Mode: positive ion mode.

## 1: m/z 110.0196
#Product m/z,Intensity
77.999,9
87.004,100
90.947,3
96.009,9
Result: Likely magnesium adduct ion: MgC2H4N3O+. (p = 0.92). It comes off at 237 s.

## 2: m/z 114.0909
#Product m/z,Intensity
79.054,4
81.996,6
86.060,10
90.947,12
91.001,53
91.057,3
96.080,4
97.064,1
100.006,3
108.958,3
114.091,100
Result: Ion formula C6H12NO+; adduct and structure open. It comes off at 253 s.

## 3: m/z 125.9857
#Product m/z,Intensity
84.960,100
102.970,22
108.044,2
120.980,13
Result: Likely calcium adduct ion: CaC3H4NO2+. (p = 0.65). It comes off at 264 s.

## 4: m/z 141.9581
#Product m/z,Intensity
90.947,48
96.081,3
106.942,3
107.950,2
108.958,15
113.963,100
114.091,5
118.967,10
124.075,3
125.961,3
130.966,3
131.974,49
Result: Likely iron adduct ion: FeC3H4NO2+. (p = 0.97). It comes off at 265 s.

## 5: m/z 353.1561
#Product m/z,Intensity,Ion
80.947,1,
89.060,17,C4H9O2+
90.063,2,
90.976,2,
103.064,2,
108.140,1,
133.086,5,C6H13O3+
135.080,11,C9H11O+
136.084,2,
141.080,6,
161.096,7,C11H13O+
162.099,6,
179.106,6,C11H15O2+
180.110,2,
223.134,9,
224.136,5,
267.152,1,
268.162,1,
312.916,1,
353.156,100,C16H26NaO7+ precursor
Result: C16H26NaO7+; most likely C16H26O7 as [M+Na]+. No structure assigned. This ion alone may not settle the call. (p = 0.71). It comes off at 239 s.

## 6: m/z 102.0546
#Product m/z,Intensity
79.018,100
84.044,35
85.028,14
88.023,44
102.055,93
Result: C4H8NO2+; most likely C4H7NO2 as [M+H]+. No structure assigned. It comes off at 264 s.

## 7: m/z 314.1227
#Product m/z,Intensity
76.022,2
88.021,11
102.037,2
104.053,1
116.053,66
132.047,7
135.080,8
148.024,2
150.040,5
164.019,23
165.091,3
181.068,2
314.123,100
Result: Ranked ion formulas (unconfirmed): C15H24NO2S2+ (100% of fragment height). The first would be C15H23NO2S2 as [M+H]+. Under C15H24NO2S2+: assigned ions: 165.091 C10H13O2+, 164.019 C5H10NOS2+, 150.040 C5H12NS2+, 135.080 C9H11O+, 132.047 C5H10NOS+, 116.053 C5H10NS+, 88.021 C3H6NS+. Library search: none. It comes off at 242 s.

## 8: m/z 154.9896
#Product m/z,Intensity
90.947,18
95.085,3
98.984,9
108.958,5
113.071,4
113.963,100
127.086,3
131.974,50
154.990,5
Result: Reads as inorganic or metal-containing ion. (p = 0.80). It comes off at 247 s.

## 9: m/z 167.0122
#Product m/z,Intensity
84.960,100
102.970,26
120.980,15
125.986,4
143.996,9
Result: Reads as inorganic or metal-containing ion. (p = 0.80). It comes off at 249 s.

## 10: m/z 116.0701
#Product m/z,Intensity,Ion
83.994,3,
88.076,100,C4H10NO+
92.999,18,
98.060,3,
98.096,4,
116.070,42,C5H10NO2+ precursor
Result: C5H10NO2+; most likely C5H9NO2 as [M+H]+. No structure assigned. (p = 0.87). It comes off at 262 s.

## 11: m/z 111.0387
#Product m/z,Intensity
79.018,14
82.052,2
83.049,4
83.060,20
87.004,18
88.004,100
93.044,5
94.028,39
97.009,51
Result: No formula scored well. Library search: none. It comes off at 260 s.

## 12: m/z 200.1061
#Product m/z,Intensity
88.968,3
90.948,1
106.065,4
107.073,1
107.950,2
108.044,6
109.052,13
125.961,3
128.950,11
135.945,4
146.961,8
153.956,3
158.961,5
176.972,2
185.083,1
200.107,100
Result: C13H14NO+; most likely C13H13NO as [M+H]+. No structure assigned. It comes off at 237 s.

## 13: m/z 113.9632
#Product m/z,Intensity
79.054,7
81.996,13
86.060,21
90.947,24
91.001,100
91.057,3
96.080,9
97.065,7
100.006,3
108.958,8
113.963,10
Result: No formula scored well. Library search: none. It comes off at 251 s.

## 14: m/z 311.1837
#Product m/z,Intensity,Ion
111.044,3,
153.054,8,C8H9O3+
181.049,4,C9H9O4+
181.122,3,
191.106,4,C12H15O2+
209.117,100,C12H17O3+
237.112,77,C13H17O4+
255.122,16,C13H19O5+
293.174,7,C17H25O4+
311.184,7,C17H27O5+ precursor
Result: C17H27O5+; most likely C17H26O5 as [M+H]+. No structure assigned. (p = 0.83). It comes off at 251 s.

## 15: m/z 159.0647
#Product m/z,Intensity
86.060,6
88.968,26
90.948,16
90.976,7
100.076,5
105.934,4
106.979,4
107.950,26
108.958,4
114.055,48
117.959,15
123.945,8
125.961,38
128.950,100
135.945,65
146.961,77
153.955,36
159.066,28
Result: Reads as inorganic or metal-containing ion. (p = 0.80). It comes off at 253 s.

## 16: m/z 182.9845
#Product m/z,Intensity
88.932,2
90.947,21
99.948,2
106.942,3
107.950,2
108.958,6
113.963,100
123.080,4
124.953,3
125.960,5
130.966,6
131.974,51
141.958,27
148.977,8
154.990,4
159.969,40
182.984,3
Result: Reads as inorganic or metal-containing ion. (p = 0.80). It comes off at 242 s.

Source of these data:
Sample origin: Homo sapiens
MS platform: Q Exactive
Preparation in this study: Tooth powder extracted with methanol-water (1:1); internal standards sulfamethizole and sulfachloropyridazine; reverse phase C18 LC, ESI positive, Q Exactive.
Material: tooth powder
Method: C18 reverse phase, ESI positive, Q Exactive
Extract: methanol-water (1:1)
Clinical group: no disease reported
Data set: phase2 1000 teeth
